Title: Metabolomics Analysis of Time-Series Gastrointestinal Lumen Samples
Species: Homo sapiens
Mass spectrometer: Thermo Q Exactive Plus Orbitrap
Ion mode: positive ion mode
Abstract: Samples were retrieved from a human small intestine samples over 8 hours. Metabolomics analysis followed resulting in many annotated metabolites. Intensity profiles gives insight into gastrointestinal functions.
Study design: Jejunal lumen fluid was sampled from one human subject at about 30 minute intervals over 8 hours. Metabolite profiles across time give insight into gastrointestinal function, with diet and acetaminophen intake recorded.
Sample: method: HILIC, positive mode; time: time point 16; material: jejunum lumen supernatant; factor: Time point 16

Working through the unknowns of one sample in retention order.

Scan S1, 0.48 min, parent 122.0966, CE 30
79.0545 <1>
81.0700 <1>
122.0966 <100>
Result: The ion is C8H12N+. This scan alone may not settle the call. Estimated probability 0.98.
Fragment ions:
- m/z 79.0545 C6H7+ loss of C2H5N
- m/z 81.0700 C6H9+ loss of C2H3N
- m/z 122.0966 C8H12N+ (precursor)

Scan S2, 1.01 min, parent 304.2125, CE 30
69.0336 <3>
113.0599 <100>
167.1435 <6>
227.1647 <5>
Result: Best ion formula, uncertain: C15H30NO5+. Estimated probability 0.88. The spectrum may be mixed.
Fragment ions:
- m/z 113.0599 C6H9O2+
- m/z 167.1435 C11H19O+
- m/z 227.1647 C13H23O3+ loss of C2H7NO2

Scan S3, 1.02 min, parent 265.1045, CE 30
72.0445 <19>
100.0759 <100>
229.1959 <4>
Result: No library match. Ranked ion formulas (unconfirmed): C10H21N2O2S2+ (66% of fragment height). Fragments with one fitting formula: 100.0759 C5H10NO+, 72.0445 C3H6NO+.

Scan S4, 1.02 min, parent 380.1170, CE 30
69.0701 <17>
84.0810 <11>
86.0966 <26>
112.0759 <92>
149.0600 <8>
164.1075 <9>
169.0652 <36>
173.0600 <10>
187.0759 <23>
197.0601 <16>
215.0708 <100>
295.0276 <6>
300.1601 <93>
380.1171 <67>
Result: Likely formula C18H21NO6S ([M+H]+, ion C18H22NO6S+). Estimated probability 0.72.
Fragment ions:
- m/z 69.0701 C5H9+
- m/z 84.0810 C5H10N+
- m/z 86.0966 C5H12N+
- m/z 112.0759 C6H10NO+
- m/z 149.0600 C9H9O2+
- m/z 164.1075 C10H14NO+
- m/z 169.0652 C12H9O+
- m/z 173.0600 C11H9O2+
- m/z 187.0759 C12H11O2+
- m/z 197.0601 C13H9O2+
- m/z 215.0708 C13H11O3+
- m/z 295.0276 C13H11O6S+ loss of C5H11N
- m/z 300.1601 C18H22NO3+ loss of SO3
- m/z 380.1171 C18H22NO6S+ (precursor)
Structure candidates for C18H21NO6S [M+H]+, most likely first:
- O=C(C=CC=CC=Cc1ccc(OS(=O)(=O)O)c(O)c1)N1CCCCC1 (in silico) 0.05
- O=C(C=CC=CC=Cc1ccc(O)c(OS(=O)(=O)O)c1)N1CCCCC1 (in silico) 0.05
- none of these 0.90

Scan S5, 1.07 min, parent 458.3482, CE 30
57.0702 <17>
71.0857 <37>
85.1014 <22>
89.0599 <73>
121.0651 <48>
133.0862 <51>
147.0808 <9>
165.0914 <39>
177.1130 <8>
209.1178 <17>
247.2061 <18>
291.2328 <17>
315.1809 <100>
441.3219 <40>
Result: [M+NH4]+ of C25H44O6; a weak lead is CCCCCCCCCc1ccc(OCCOCCOCCOCCOCCO)cc1 or something close to it. Estimated probability 0.51.
Fragment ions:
- m/z 57.0702 C4H9+
- m/z 71.0857 C5H11+
- m/z 85.1014 C6H13+
- m/z 121.0651 C8H9O+
- m/z 147.0808 C10H11O+
- m/z 165.0914 C10H13O2+
- m/z 209.1178 C12H17O3+
- m/z 247.2061 C17H27O+
- m/z 315.1809 C16H27O6+
- m/z 441.3219 C25H45O6+ loss of NH3
Structure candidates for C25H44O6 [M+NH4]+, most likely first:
- CCCCCCC(C)(C)c1ccc(OCCOCCOCCOCCOCCO)cc1 0.28
- CCCCCCCCCc1ccc(OCCOCCOCCOCCOCCO)cc1 0.14
- none of these 0.58

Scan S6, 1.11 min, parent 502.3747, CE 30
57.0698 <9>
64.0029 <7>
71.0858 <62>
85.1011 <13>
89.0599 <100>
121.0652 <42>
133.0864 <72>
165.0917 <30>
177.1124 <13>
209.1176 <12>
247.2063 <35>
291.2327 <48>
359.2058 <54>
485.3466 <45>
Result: [M+NH4]+ of C27H48O7; a weak lead is CCCCCCCCCc1ccc(OCCOCCOCCOCCOCCOCCO)cc1 or something close to it. Class: Benzene and substituted derivatives. Estimated probability 0.51.
Fragment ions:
- m/z 57.0698 C4H9+
- m/z 71.0858 C5H11+
- m/z 85.1011 C6H13+
- m/z 121.0652 C8H9O+
- m/z 165.0917 C10H13O2+
- m/z 209.1176 C12H17O3+
- m/z 247.2063 C17H27O+
Structure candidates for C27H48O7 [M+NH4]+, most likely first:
- CCCCCCC(C)(C)c1ccc(OCCOCCOCCOCCOCCOCCO)cc1 0.21
- CCCCCCCCCc1ccc(OCCOCCOCCOCCOCCOCCO)cc1 0.14
- none of these 0.65

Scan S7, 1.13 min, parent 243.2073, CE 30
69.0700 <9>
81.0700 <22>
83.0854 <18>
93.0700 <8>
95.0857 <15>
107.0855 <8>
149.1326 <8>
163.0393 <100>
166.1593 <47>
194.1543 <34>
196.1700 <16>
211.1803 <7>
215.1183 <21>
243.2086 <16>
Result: The ion is C13H27N2O2+. Another ion of the same compound would help confirm this. Estimated probability 0.98.
Fragment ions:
- m/z 69.0700 C5H9+
- m/z 81.0700 C6H9+
- m/z 83.0854 C6H11+
- m/z 93.0700 C7H9+
- m/z 95.0857 C7H11+
- m/z 107.0855 C8H11+
- m/z 149.1326 C11H17+ loss of C2H10N2O2
- m/z 166.1593 C11H20N+ loss of C2H7NO2
- m/z 194.1543 C12H20NO+ loss of CH7NO
- m/z 196.1700 C12H22NO+ loss of CH5NO
- m/z 211.1803 C12H23N2O+ loss of CH4O
- m/z 243.2086 C13H27N2O2+ (precursor)

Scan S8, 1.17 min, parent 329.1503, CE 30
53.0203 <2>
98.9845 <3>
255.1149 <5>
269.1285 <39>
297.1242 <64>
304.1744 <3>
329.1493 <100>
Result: Likely formula C18H20N2O4 ([M+H]+, ion C18H21N2O4+). Estimated probability 0.81.
Fragment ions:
- m/z 269.1285 C16H17N2O2+ loss of C2H4O2
- m/z 297.1242 C17H17N2O3+ loss of CH4O
- m/z 329.1493 C18H21N2O4+ (precursor)
